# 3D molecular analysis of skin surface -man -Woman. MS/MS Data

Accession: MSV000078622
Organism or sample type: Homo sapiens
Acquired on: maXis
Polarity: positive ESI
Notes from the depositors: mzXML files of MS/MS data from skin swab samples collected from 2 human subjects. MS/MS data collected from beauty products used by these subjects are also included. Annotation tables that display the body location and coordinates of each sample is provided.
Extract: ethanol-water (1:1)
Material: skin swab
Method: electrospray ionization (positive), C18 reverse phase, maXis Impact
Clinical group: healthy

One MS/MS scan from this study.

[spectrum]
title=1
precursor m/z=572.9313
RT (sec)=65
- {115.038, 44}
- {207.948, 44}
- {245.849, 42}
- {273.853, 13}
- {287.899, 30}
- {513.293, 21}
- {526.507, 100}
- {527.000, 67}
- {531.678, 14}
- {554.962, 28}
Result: Likely inorganic or metal-containing ion. Estimated probability 0.65.
